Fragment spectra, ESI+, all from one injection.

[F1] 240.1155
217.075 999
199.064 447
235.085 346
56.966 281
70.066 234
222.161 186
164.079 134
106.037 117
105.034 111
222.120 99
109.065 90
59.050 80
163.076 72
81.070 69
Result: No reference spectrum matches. No formula scored well. Low-mass fragments fit 81.070 C6H9+, 70.066 C4H8N+, 59.050 C3H7O+. Observed at 2.9 min.

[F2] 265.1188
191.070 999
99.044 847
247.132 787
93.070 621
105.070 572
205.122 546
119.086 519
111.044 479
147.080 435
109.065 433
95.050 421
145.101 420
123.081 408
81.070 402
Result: [M+H]+ of C13H16N2O4, probably Phenylacetylglutamine, NC(=O)CCC(NC(=O)Cc1ccccc1)C(=O)O. Class: Carboxylic acids and derivatives. This scan alone may not settle the call. Observed at 3.0 min.
Peak assignments: m/z 81.070 C6H9+ (loss of C7H8N2O4); m/z 93.070 C7H9+ (piece *Cc1ccccc1); m/z 95.050 C6H7O+ (loss of C7H10N2O3); m/z 99.044 C5H7O2+ (loss of C8H10N2O2); m/z 105.070 C8H9+ (loss of C5H8N2O4); m/z 109.065 C7H9O+ (loss of C6H8N2O3); m/z 111.044 C6H7O2+ (loss of C7H10N2O2); m/z 119.086 C9H11+ (loss of C4H6N2O4); m/z 123.081 C8H11O+ (loss of C5H6N2O3); m/z 145.101 C11H13+ (loss of C2H4N2O4); m/z 147.080 C10H11O+ (loss of C3H6N2O3); m/z 191.070 C11H11O3+ (loss of C2H6N2O)
Chance of each structure for C13H16N2O4 [M+H]+: Phenylacetylglutamine, NC(=O)CCC(NC(=O)Cc1ccccc1)C(=O)O, p=75%; other, p=25%

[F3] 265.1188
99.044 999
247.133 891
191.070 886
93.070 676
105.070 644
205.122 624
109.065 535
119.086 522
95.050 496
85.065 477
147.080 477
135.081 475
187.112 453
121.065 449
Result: [M+H]+ of C13H16N2O4, probably Phenylacetylglutamine, NC(=O)CCC(NC(=O)Cc1ccccc1)C(=O)O. Class: Carboxylic acids and derivatives. This scan alone may not settle the call. Observed at 3.0 min.
Peak assignments: m/z 85.065 C5H9O+ (loss of C8H8N2O3); m/z 93.070 C7H9+ (piece *Cc1ccccc1); m/z 95.050 C6H7O+ (loss of C7H10N2O3); m/z 99.044 C5H7O2+ (loss of C8H10N2O2); m/z 105.070 C8H9+ (loss of C5H8N2O4); m/z 109.065 C7H9O+ (loss of C6H8N2O3); m/z 119.086 C9H11+ (loss of C4H6N2O4); m/z 121.065 C8H9O+ (piece *C(=O)Cc1ccccc1); m/z 135.081 C9H11O+ (loss of C4H6N2O3); m/z 147.080 C10H11O+ (loss of C3H6N2O3); m/z 191.070 C11H11O3+ (loss of C2H6N2O)
Chance of each structure for C13H16N2O4 [M+H]+: Phenylacetylglutamine, NC(=O)CCC(NC(=O)Cc1ccccc1)C(=O)O, p=75%; other, p=25%

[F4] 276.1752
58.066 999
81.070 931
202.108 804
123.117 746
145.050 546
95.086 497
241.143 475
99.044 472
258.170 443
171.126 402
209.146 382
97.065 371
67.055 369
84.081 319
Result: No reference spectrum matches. No formula scored well. Low-mass fragments fit 123.117 C9H15+, 97.065 C6H9O+, 95.086 C7H11+, 84.081 C5H10N+, 81.070 C6H9+, 67.055 C5H7+, 58.066 C3H8N+. Observed at 2.9 min.

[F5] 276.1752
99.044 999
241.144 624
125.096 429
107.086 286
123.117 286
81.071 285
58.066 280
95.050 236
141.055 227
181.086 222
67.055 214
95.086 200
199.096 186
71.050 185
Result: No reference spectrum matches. No formula scored well. Low-mass fragments fit 123.117 C9H15+, 95.086 C7H11+, 81.071 C6H9+, 71.050 C4H7O+, 67.055 C5H7+, 58.066 C3H8N+. Observed at 3.0 min.

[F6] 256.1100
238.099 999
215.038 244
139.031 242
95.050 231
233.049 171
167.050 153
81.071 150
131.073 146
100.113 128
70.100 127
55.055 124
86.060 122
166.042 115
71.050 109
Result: Tentatively hydroxybupropion, CC(NC(C)(C)CO)C(=O)c1cccc(Cl)c1 or a related isomer (C13H18ClNO2, [M+H]+). Observed at 3.0 min.
Peak assignments: m/z 55.055 C4H7+; m/z 71.050 C4H7O+ (loss of C9H12ClNO); m/z 81.071 C6H9+ (loss of C7H10ClNO2); m/z 86.060 C4H8NO+ (loss of C9H11ClO); m/z 95.050 C6H7O+ (loss of C7H12ClNO); m/z 100.113 C6H14N+ (loss of C7H5ClO2); m/z 131.073 C9H9N+•; m/z 139.031 C8H8Cl+ (loss of C5H11NO2); m/z 166.042 C9H9ClN+ (loss of C4H10O2); m/z 167.050 C9H10ClN+•; m/z 238.099 C13H17ClNO+ (loss of H2O)
Chance of each structure for C13H18ClNO2 [M+H]+: Radafaxine, CC1NC(C)(C)COC1(O)c1cccc(Cl)c1, p=8%; hydroxybupropion, CC(NC(C)(C)CO)C(=O)c1cccc(Cl)c1, p=6%; other, p=86%

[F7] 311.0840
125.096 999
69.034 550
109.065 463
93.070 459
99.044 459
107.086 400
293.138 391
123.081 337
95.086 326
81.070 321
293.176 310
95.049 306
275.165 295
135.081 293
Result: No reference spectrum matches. Candidate ion formulas, none certain: C19H16ClO2+, score 0.36; C18H16O3P+, score 0.34. Low-mass fragments fit 107.086 C8H11+, 95.086 C7H11+, 93.070 C7H9+, 81.070 C6H9+, 69.034 C4H5O+. Observed at 2.9 min.

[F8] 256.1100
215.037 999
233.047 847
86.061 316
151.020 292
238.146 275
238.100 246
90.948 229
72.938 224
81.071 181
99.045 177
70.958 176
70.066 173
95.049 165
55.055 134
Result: Reads as iron adduct ion (FeC10H25O2Na+). Observed at 2.9 min.

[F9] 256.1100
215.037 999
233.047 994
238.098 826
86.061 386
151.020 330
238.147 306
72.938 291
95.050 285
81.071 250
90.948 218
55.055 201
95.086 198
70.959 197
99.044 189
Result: Reads as iron adduct ion (FeC10H25O2Na+). Observed at 2.9 min.

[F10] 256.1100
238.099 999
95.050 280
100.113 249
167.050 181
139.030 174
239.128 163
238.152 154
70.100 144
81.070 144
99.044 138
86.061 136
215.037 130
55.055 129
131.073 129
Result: Tentatively hydroxybupropion, CC(NC(C)(C)CO)C(=O)c1cccc(Cl)c1 or a related isomer (C13H18ClNO2, [M+H]+). This scan alone may not settle the call. Observed at 3.0 min.
Peak assignments: m/z 55.055 C4H7+; m/z 81.070 C6H9+ (loss of C7H10ClNO2); m/z 86.061 C4H8NO+ (loss of C9H11ClO); m/z 95.050 C6H7O+ (loss of C7H12ClNO); m/z 99.044 C5H7O2+ (loss of C8H12ClN); m/z 100.113 C6H14N+ (loss of C7H5ClO2); m/z 131.073 C9H9N+•; m/z 139.030 C8H8Cl+ (loss of C5H11NO2); m/z 167.050 C9H10ClN+•; m/z 238.099 C13H17ClNO+ (loss of H2O)
Chance of each structure for C13H18ClNO2 [M+H]+: Radafaxine, CC1NC(C)(C)COC1(O)c1cccc(Cl)c1, p=7%; hydroxybupropion, CC(NC(C)(C)CO)C(=O)c1cccc(Cl)c1, p=5%; other, p=88%

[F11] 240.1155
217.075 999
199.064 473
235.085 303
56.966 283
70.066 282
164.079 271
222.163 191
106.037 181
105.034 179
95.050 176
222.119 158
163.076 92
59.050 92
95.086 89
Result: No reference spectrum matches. No formula scored well. Low-mass fragments fit 95.086 C7H11+, 70.066 C4H8N+, 59.050 C3H7O+. Observed at 3.0 min.

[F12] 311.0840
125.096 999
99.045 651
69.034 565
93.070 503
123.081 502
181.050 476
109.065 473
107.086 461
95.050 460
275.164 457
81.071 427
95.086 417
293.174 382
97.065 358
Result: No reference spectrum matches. Candidate ion formulas, none certain: C18H16O3P+, score 0.42; C19H16ClO2+, score 0.12. Low-mass fragments fit 107.086 C8H11+, 95.086 C7H11+, 93.070 C7H9+, 81.071 C6H9+, 69.034 C4H5O+. Observed at 3.0 min.

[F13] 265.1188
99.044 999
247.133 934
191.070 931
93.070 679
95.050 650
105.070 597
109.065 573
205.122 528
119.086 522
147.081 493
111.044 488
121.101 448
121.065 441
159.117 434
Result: [M+H]+ of C13H16N2O4, probably Phenylacetylglutamine, NC(=O)CCC(NC(=O)Cc1ccccc1)C(=O)O. Class: Carboxylic acids and derivatives. This scan alone may not settle the call. Observed at 3.0 min.
Peak assignments: m/z 93.070 C7H9+ (piece *Cc1ccccc1); m/z 95.050 C6H7O+ (loss of C7H10N2O3); m/z 99.044 C5H7O2+ (loss of C8H10N2O2); m/z 105.070 C8H9+ (loss of C5H8N2O4); m/z 109.065 C7H9O+ (loss of C6H8N2O3); m/z 111.044 C6H7O2+ (loss of C7H10N2O2); m/z 119.086 C9H11+ (loss of C4H6N2O4); m/z 121.065 C8H9O+ (piece *C(=O)Cc1ccccc1); m/z 121.101 C9H13+ (loss of C4H4N2O4); m/z 147.081 C10H11O+ (loss of C3H6N2O3); m/z 159.117 C12H15+ (loss of CH2N2O4); m/z 191.070 C11H11O3+ (loss of C2H6N2O)
Chance of each structure for C13H16N2O4 [M+H]+: Phenylacetylglutamine, NC(=O)CCC(NC(=O)Cc1ccccc1)C(=O)O, p=75%; other, p=25%

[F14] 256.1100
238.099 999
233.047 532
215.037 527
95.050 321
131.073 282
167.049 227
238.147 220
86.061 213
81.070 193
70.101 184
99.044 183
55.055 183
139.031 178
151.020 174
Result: Reads as iron adduct ion (FeC10H25O2Na+). Observed at 3.0 min.

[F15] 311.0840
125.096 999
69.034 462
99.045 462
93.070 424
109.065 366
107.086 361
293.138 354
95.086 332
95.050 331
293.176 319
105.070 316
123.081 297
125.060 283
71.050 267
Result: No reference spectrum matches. Candidate ion formulas, none certain: C19H16ClO2+, score 0.37; C18H16O3P+, score 0.33. Low-mass fragments fit 107.086 C8H11+, 105.070 C8H9+, 95.086 C7H11+, 93.070 C7H9+, 71.050 C4H7O+, 69.034 C4H5O+. Observed at 2.9 min.

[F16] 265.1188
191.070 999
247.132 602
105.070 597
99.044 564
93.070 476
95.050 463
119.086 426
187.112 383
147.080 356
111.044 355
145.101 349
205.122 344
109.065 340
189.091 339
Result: [M+H]+ of C13H16N2O4, probably Phenylacetylglutamine, NC(=O)CCC(NC(=O)Cc1ccccc1)C(=O)O. Class: Carboxylic acids and derivatives. This scan alone may not settle the call. Observed at 2.9 min.
Peak assignments: m/z 93.070 C7H9+ (piece *Cc1ccccc1); m/z 95.050 C6H7O+ (loss of C7H10N2O3); m/z 99.044 C5H7O2+ (loss of C8H10N2O2); m/z 105.070 C8H9+ (loss of C5H8N2O4); m/z 109.065 C7H9O+ (loss of C6H8N2O3); m/z 111.044 C6H7O2+ (loss of C7H10N2O2); m/z 119.086 C9H11+ (loss of C4H6N2O4); m/z 145.101 C11H13+ (loss of C2H4N2O4); m/z 147.080 C10H11O+ (loss of C3H6N2O3); m/z 189.091 C12H13O2+ (loss of CH4N2O2); m/z 191.070 C11H11O3+ (loss of C2H6N2O)
Chance of each structure for C13H16N2O4 [M+H]+: Phenylacetylglutamine, NC(=O)CCC(NC(=O)Cc1ccccc1)C(=O)O, p=75%; other, p=25%

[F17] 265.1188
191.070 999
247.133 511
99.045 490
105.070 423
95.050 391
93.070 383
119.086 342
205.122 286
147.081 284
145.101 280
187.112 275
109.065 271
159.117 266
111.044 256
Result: [M+H]+ of C13H16N2O4, probably Phenylacetylglutamine, NC(=O)CCC(NC(=O)Cc1ccccc1)C(=O)O. Class: Carboxylic acids and derivatives. This scan alone may not settle the call. Observed at 2.9 min.
Peak assignments: m/z 93.070 C7H9+ (piece *Cc1ccccc1); m/z 95.050 C6H7O+ (loss of C7H10N2O3); m/z 99.045 C5H7O2+ (loss of C8H10N2O2); m/z 105.070 C8H9+ (loss of C5H8N2O4); m/z 109.065 C7H9O+ (loss of C6H8N2O3); m/z 111.044 C6H7O2+ (loss of C7H10N2O2); m/z 119.086 C9H11+ (loss of C4H6N2O4); m/z 145.101 C11H13+ (loss of C2H4N2O4); m/z 147.081 C10H11O+ (loss of C3H6N2O3); m/z 159.117 C12H15+ (loss of CH2N2O4); m/z 191.070 C11H11O3+ (loss of C2H6N2O)
Chance of each structure for C13H16N2O4 [M+H]+: Phenylacetylglutamine, NC(=O)CCC(NC(=O)Cc1ccccc1)C(=O)O, p=75%; other, p=25%

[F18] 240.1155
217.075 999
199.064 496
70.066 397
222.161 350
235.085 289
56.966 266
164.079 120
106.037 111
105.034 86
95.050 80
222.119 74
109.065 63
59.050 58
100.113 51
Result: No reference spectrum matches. No formula scored well. Low-mass fragments fit 100.113 C6H14N+, 70.066 C4H8N+, 59.050 C3H7O+. Observed at 2.9 min.

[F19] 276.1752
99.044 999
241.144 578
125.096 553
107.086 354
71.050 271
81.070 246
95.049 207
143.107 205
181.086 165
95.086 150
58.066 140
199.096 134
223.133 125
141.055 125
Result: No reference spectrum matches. No formula scored well. Low-mass fragments fit 95.086 C7H11+, 81.070 C6H9+, 71.050 C4H7O+, 58.066 C3H8N+. Observed at 3.0 min.

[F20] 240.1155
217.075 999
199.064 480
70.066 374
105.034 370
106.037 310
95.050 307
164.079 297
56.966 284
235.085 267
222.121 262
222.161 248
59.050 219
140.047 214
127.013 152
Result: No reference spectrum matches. No formula scored well. Low-mass fragments fit 95.050 C6H7O+, 70.066 C4H8N+, 59.050 C3H7O+. Observed at 3.0 min.

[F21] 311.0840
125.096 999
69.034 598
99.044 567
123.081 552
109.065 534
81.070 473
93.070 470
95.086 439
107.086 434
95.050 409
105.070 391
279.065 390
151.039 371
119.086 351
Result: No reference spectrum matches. Candidate ion formulas, none certain: C18H16O3P+, score 0.42. Low-mass fragments fit 119.086 C9H11+, 107.086 C8H11+, 105.070 C8H9+, 95.086 C7H11+, 93.070 C7H9+, 81.070 C6H9+, 69.034 C4H5O+. Observed at 3.0 min.

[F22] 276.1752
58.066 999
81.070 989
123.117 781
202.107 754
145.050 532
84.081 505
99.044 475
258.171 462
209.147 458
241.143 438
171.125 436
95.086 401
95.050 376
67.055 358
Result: Ion formula probably C20H22N+. The call may need more than this one scan. Some main peaks are unassigned, so the spectrum may be mixed. Observed at 2.9 min.

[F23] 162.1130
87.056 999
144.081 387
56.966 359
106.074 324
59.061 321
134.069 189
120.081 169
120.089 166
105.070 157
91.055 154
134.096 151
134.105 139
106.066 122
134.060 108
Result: Ion formula probably C7H16NO3+. Some main peaks are unassigned, so the spectrum may be mixed. Observed at 3.0 min.

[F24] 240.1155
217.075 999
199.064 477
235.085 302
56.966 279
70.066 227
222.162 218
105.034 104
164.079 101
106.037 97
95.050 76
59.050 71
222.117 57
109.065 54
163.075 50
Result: Likely metal adduct ion. Observed at 2.9 min.

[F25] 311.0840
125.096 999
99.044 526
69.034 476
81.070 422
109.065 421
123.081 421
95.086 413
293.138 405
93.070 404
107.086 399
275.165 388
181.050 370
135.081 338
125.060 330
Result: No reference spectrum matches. Candidate ion formulas, none certain: C18H16O3P+, score 0.32; C19H16ClO2+, score 0.11. Low-mass fragments fit 107.086 C8H11+, 95.086 C7H11+, 93.070 C7H9+, 81.070 C6H9+, 69.034 C4H5O+. Observed at 2.9 min.

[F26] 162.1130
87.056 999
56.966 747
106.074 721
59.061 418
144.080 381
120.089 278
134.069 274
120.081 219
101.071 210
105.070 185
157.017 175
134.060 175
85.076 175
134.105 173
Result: Ion formula probably C7H16NO3+. Some main peaks are unassigned, so the spectrum may be mixed. Observed at 2.9 min.

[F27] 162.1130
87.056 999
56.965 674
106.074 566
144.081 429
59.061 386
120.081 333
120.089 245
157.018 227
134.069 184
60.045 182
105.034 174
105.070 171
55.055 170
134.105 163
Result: Ion formula probably C7H16NO3+. Some main peaks are unassigned, so the spectrum may be mixed. Observed at 2.9 min.

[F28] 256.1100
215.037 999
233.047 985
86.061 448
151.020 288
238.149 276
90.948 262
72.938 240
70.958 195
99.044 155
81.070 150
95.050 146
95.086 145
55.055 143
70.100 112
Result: Reads as iron adduct ion (FeC10H25O2Na+). Observed at 2.9 min.

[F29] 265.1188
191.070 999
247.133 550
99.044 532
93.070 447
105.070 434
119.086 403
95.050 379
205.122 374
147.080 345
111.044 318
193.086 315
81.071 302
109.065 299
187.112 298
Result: [M+H]+ of C13H16N2O4, probably Phenylacetylglutamine, NC(=O)CCC(NC(=O)Cc1ccccc1)C(=O)O. Class: Carboxylic acids and derivatives. This scan alone may not settle the call. Observed at 2.9 min.
Peak assignments: m/z 81.071 C6H9+ (loss of C7H8N2O4); m/z 93.070 C7H9+ (piece *Cc1ccccc1); m/z 95.050 C6H7O+ (loss of C7H10N2O3); m/z 99.044 C5H7O2+ (loss of C8H10N2O2); m/z 105.070 C8H9+ (loss of C5H8N2O4); m/z 109.065 C7H9O+ (loss of C6H8N2O3); m/z 111.044 C6H7O2+ (loss of C7H10N2O2); m/z 119.086 C9H11+ (loss of C4H6N2O4); m/z 147.080 C10H11O+ (loss of C3H6N2O3); m/z 191.070 C11H11O3+ (loss of C2H6N2O); m/z 193.086 C11H13O3+ (loss of C2H4N2O)
Chance of each structure for C13H16N2O4 [M+H]+: Phenylacetylglutamine, NC(=O)CCC(NC(=O)Cc1ccccc1)C(=O)O, p=75%; other, p=25%

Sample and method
Source given for the study: chemicals
Instrument: Q Exactive Plus
This injection: time: 10080 min; dose: 1 uM; setting: Metal surface; material: carnitine
Dataset: Swabbing Project Massive Documents data
Accession: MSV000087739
